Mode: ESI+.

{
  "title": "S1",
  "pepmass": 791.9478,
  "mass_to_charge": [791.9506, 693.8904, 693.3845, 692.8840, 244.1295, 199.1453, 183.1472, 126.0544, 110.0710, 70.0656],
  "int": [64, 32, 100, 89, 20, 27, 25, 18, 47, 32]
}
By mass alone: 110.0710 C5H8N3+, 70.0656 C4H8N+. Possible markers: 110.0710 (histidine immonium), 70.0656 (proline immonium). Retention 10.4 min.

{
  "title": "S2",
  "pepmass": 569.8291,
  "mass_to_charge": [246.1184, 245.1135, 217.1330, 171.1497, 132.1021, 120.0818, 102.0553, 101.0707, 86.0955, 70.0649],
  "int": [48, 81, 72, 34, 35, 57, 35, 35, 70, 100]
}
By mass alone: 171.1497 C9H19N2O+, 132.1021 C6H14NO2+, 102.0553 C4H8NO2+, 101.0707 C4H9N2O+, 70.0649 C4H8N+. Possible markers: 70.0649 (proline immonium). Retention 10.4 min.

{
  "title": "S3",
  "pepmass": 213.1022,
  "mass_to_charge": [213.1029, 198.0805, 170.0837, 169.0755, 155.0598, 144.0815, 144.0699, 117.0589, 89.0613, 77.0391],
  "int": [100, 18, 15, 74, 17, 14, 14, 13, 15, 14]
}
[M+H]+ of C13H12N2O, probably Harmine, COc1ccc2c(c1)[nH]c1c(C)nccc12. Estimated probability 0.83. Retention 10.5 min.
Chance of each structure for C13H12N2O [M+H]+: Harmine, COc1ccc2c(c1)[nH]c1c(C)nccc12 83%; other 17%
Annotated peaks: m/z 77.0391 C6H5+ phenyl; m/z 144.0815 C10H10N+ (loss of C3H3NO); m/z 155.0598 C10H7N2+ (loss of C3H6O); m/z 169.0755 C11H9N2+ (loss of C2H4O); m/z 170.0837 C11H10N2+•; m/z 213.1029 precursor

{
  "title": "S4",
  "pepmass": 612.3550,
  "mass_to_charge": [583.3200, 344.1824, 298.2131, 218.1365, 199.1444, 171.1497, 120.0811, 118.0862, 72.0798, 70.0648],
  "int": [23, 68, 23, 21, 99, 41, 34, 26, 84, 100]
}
By mass alone: 171.1497 C9H19N2O+, 120.0811 C8H10N+, 118.0862 C5H12NO2+, 70.0648 C4H8N+. Possible markers: 120.0811 (phenylalanine immonium), 70.0648 (proline immonium). Retention 10.5 min.

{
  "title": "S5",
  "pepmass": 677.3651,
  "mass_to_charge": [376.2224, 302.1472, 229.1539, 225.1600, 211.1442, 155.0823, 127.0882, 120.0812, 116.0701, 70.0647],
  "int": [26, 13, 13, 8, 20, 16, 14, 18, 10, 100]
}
Ion formula probably C36H49N6O7+. Estimated probability 0.58. Retention 10.5 min.
Chance of each structure for C36H48N6O7 [M+H]+: CC(NC(=O)C(NC(=O)C(N)Cc1ccccc1)C(C)C)C(=O)N1CCCC1C(=O)NC(Cc1ccccc1)C(=O)N1CCCC1C(=O)O 18%; CCC(C)C1NC(=O)C(C(C)C)NC(=O)C(Cc2ccc(O)cc2)NC(=O)C(Cc2ccccc2)NC(=O)C2CCCN2C(=O)CNC1=O 4%; other 78%
Annotated peaks: m/z 70.0647 C4H8N+; m/z 116.0701 C5H10NO2+; m/z 120.0812 C8H10N+; m/z 155.0823 C7H11N2O2+; m/z 211.1442 C11H19N2O2+; m/z 225.1600 C12H21N2O2+; m/z 229.1539 C11H21N2O3+; m/z 376.2224 C20H30N3O4+

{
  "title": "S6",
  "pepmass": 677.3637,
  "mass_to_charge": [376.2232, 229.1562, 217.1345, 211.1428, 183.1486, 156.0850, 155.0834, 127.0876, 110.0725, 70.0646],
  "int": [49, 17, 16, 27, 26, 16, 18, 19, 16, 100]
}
Likely formula C36H48N6O7 ([M+H]+, ion C36H49N6O7+). A better scan would help confirm this. Estimated probability 0.89. Retention 10.5 min.
Annotated peaks: m/z 70.0646 C4H8N+; m/z 127.0876 C6H11N2O+; m/z 183.1486 C10H19N2O+; m/z 211.1428 C9H17N5O+•; m/z 217.1345 C13H17N2O+; m/z 376.2232 C20H30N3O4+

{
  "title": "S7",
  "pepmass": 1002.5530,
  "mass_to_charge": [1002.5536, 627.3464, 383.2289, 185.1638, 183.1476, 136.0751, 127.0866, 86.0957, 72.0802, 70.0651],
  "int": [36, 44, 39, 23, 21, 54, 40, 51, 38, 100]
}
Ion formula probably C49H72N13O10+. Estimated probability 0.56. Retention 10.5 min.
Annotated peaks: m/z 70.0651 C4H8N+; m/z 72.0802 C4H10N+; m/z 86.0957 C5H12N+; m/z 127.0866 C6H11N2O+; m/z 136.0751 C8H10NO+; m/z 1002.5536 precursor

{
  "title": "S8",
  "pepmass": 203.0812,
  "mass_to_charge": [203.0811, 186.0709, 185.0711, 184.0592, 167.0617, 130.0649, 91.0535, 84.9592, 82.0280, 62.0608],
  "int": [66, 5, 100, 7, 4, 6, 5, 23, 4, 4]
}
[M+H]+ of C11H10N2O2, probably Vasicinone, O=c1c2ccccc2nc2n1CCC2O. Likely class: Diazanaphthalenes. A better scan would help confirm this. Estimated probability 0.82. Retention 10.5 min.
Chance of each structure for C11H10N2O2 [M+H]+: Vasicinone, O=c1c2ccccc2nc2n1CCC2O 82%; other 18%
Annotated peaks: m/z 82.0280 C4H4NO+; m/z 91.0535 C7H7+; m/z 130.0649 C9H8N+ (loss of C2H3NO2); m/z 185.0711 C11H9N2O+ (loss of H2O); m/z 203.0811 precursor

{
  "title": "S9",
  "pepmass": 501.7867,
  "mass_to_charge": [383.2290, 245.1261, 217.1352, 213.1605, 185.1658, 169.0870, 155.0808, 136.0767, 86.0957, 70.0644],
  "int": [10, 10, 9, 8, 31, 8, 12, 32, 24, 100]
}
By mass alone: 86.0957 C5H12N+, 70.0644 C4H8N+. Possible markers: 86.0957 (leucine or isoleucine immonium), 70.0644 (proline immonium). Retention 10.5 min.

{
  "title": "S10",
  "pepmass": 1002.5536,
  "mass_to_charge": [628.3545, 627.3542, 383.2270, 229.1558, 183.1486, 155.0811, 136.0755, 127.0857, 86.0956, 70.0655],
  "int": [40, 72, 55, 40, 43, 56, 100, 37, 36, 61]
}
Ion formula probably C49H72N13O10+. Estimated probability 0.56. Retention 10.5 min.
Annotated peaks: m/z 70.0655 C4H8N+; m/z 86.0956 C5H12N+; m/z 136.0755 C8H10NO+; m/z 155.0811 C7H11N2O2+; m/z 183.1486 C10H19N2O+; m/z 229.1558 C11H21N2O3+

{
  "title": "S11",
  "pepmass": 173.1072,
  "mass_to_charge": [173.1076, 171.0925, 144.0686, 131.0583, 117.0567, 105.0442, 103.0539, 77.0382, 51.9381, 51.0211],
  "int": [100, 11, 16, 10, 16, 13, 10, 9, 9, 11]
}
Composition C11H13N2+; not identified further. Retention 10.5 min.

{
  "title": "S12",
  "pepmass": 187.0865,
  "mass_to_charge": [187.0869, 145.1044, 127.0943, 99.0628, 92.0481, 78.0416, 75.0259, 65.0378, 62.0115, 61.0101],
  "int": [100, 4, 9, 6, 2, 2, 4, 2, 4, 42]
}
Ion formula probably C11H11N2O+. Retention 10.5 min.

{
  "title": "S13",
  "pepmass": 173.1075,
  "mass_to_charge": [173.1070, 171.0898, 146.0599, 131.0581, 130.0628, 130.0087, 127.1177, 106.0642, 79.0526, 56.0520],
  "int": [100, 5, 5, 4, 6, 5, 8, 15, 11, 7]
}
Ion formula probably C11H13N2+. Retention 10.5 min.

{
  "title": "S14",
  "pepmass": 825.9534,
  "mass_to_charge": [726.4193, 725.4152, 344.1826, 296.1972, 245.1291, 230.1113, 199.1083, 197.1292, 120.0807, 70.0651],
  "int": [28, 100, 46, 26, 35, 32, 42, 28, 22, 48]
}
By mass alone: 120.0807 C8H10N+, 70.0651 C4H8N+. Possible markers: 120.0807 (phenylalanine immonium), 70.0651 (proline immonium). Retention 10.5 min.

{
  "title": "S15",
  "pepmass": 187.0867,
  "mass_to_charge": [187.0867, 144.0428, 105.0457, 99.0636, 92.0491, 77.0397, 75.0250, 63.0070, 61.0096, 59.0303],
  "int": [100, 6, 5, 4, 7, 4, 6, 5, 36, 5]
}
Ion formula probably C11H11N2O+. A better scan would help confirm this. Retention 10.5 min.

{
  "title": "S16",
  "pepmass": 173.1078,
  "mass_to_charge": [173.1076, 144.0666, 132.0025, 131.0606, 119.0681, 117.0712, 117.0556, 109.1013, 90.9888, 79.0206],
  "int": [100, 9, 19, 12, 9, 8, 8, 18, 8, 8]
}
Ion formula probably C11H13N2+. Retention 10.5 min.

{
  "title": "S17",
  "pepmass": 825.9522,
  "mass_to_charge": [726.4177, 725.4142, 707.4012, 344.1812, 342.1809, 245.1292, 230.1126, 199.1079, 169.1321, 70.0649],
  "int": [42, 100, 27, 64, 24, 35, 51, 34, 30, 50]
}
By mass alone: 70.0649 C4H8N+. Possible markers: 70.0649 (proline immonium). Retention 10.5 min.

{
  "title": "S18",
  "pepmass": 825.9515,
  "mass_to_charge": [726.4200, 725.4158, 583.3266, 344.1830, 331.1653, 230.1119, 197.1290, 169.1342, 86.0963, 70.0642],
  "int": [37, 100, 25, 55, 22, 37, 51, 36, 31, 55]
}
By mass alone: 169.1342 C9H17N2O+, 86.0963 C5H12N+. Possible markers: 86.0963 (leucine or isoleucine immonium). Retention 10.6 min.

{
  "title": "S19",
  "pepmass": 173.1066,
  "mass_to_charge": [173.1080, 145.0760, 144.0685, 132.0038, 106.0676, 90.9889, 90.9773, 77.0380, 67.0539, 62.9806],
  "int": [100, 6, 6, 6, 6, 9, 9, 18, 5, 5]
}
Ion formula probably C11H13N2+. A better scan would help confirm this. Estimated probability 0.86. Retention 10.6 min.
Annotated peaks: m/z 67.0539 C5H7+; m/z 77.0380 C6H5+ (loss of C5H8N2); m/z 144.0685 C9H8N2+•; m/z 145.0760 C9H9N2+ (loss of C2H4); m/z 173.1080 precursor

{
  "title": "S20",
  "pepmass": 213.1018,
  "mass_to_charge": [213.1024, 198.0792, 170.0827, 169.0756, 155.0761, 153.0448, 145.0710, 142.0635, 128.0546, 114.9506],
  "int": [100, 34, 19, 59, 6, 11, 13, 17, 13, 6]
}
Tentatively Harmine, COc1ccc2c(c1)[nH]c1c(C)nccc12 or a related isomer (C13H12N2O, [M+H]+). A better scan would help confirm this. Estimated probability 0.55. Retention 10.6 min.
Chance of each structure for C13H12N2O [M+H]+: Harmine, COc1ccc2c(c1)[nH]c1c(C)nccc12 35%; 6-Methoxyharman, COc1ccc2[nH]c3c(C)nccc3c2c1 7%; other 58%
Annotated peaks: m/z 169.0756 C11H9N2+ (loss of C2H4O); m/z 198.0792 C12H10N2O+•; m/z 213.1024 precursor

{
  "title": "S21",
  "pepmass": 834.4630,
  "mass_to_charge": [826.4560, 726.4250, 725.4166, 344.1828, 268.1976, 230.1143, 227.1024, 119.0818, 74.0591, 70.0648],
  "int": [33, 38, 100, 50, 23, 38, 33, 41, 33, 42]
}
By mass alone: 119.0818 C4H11N2O2+, 70.0648 C4H8N+. Possible markers: 70.0648 (proline immonium). Retention 10.6 min.

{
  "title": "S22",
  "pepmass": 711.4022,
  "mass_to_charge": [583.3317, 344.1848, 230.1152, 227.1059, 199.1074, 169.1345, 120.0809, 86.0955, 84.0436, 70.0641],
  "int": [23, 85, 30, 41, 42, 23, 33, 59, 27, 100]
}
By mass alone: 169.1345 C9H17N2O+, 120.0809 C8H10N+. Possible markers: 120.0809 (phenylalanine immonium). Retention 10.6 min.

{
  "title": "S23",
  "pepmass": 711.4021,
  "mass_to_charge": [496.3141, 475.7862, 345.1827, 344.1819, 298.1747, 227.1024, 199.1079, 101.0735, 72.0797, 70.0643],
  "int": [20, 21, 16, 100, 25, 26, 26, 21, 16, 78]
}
No confident match or formula. Retention 10.6 min.

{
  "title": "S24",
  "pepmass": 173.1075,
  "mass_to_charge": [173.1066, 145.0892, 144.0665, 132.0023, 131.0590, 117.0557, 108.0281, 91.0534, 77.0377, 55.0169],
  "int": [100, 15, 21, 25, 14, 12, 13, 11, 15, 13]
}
Ion formula probably C11H13N2+. Retention 10.6 min.

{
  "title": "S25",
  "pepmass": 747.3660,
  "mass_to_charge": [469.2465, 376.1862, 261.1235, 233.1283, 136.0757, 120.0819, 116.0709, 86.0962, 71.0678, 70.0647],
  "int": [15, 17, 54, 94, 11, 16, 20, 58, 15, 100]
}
By mass alone: 136.0757 C8H10NO+, 116.0709 C5H10NO2+, 86.0962 C5H12N+, 70.0647 C4H8N+. Possible markers: 86.0962 (leucine or isoleucine immonium), 70.0647 (proline immonium). Retention 10.6 min.

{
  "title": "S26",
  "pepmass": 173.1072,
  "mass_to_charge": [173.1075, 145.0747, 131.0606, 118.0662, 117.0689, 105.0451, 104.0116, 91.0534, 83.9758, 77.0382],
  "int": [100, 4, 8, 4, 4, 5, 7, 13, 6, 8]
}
Ion formula probably C11H13N2+. Estimated probability 0.87. Retention 10.6 min.
Annotated peaks: m/z 77.0382 C6H5+ (loss of C5H8N2); m/z 91.0534 C7H7+ (loss of C4H6N2); m/z 105.0451 C6H5N2+ (loss of C5H8); m/z 118.0662 C8H8N+ (loss of C3H5N); m/z 131.0606 C8H7N2+ (loss of C3H6); m/z 173.1075 precursor

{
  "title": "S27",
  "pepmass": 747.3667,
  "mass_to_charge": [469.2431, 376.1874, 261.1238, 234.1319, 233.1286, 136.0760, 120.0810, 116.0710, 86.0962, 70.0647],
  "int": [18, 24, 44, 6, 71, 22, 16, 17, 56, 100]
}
Likely formula C39H50N6O9 ([M+H]+, ion C39H51N6O9+). Likely class: Polypeptides. A better scan would help confirm this. Estimated probability 0.89. Retention 10.7 min.
Annotated peaks: m/z 70.0647 C4H8N+; m/z 86.0962 C5H12N+; m/z 116.0710 C5H10NO2+; m/z 120.0810 C8H10N+; m/z 136.0760 C8H10NO+; m/z 233.1286 C13H17N2O2+; m/z 261.1238 C14H17N2O3+; m/z 376.1874 C19H26N3O5+

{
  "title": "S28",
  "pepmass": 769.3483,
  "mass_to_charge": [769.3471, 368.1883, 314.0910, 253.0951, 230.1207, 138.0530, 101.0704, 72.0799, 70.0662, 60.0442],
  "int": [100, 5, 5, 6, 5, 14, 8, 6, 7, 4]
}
By mass alone: 101.0704 C4H9N2O+, 60.0442 C2H6NO+. Retention 10.7 min.

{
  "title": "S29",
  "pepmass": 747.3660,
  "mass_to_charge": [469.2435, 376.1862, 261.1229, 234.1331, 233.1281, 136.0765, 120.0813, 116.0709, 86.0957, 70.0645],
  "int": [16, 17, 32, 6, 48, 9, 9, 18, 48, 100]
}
By mass alone: 136.0765 C8H10NO+, 120.0813 C8H10N+, 116.0709 C5H10NO2+, 86.0957 C5H12N+, 70.0645 C4H8N+. Possible markers: 86.0957 (leucine or isoleucine immonium), 70.0645 (proline immonium). Retention 10.7 min.

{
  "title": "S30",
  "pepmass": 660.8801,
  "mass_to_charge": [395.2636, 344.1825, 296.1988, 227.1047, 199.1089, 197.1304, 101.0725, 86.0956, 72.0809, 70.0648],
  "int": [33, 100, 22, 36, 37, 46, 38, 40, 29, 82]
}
By mass alone: 72.0809 C4H10N+, 70.0648 C4H8N+. Possible markers: 70.0648 (proline immonium). Retention 10.7 min.

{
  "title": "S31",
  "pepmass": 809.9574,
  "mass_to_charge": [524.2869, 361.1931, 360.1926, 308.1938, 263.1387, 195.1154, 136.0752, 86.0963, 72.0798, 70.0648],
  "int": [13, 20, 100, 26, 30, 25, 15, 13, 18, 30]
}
By mass alone: 86.0963 C5H12N+, 70.0648 C4H8N+. Possible markers: 70.0648 (proline immonium). Retention 10.7 min.

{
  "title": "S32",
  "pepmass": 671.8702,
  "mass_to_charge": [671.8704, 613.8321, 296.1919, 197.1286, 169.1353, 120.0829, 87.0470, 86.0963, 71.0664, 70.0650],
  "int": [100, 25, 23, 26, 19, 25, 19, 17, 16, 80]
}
By mass alone: 86.0963 C5H12N+, 70.0650 C4H8N+. Possible markers: 86.0963 (leucine or isoleucine immonium), 70.0650 (proline immonium). Retention 10.7 min.

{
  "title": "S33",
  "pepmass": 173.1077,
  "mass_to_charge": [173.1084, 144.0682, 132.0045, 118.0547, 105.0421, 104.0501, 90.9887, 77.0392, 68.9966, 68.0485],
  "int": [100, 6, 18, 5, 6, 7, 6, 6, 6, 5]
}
Ion formula probably C11H13N2+. A better scan would help confirm this. Retention 10.7 min.

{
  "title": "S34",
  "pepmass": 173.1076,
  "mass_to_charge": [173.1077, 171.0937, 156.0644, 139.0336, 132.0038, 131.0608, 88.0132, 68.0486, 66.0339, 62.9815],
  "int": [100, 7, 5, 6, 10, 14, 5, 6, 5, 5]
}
Ion formula probably C11H13N2+. Retention 10.7 min.

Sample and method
Sample origin: Pseudomonas aeruginosa
MS platform: timsTOF Pro
Sample metadata: extract: methanol; strain: isolate F1959; medium: LB medium; material: bacterial cell pellet; time: grown to OD600 about 2; method: reversed-phase C18 LC-MS, ESI positive, timsTOF Pro
Dataset: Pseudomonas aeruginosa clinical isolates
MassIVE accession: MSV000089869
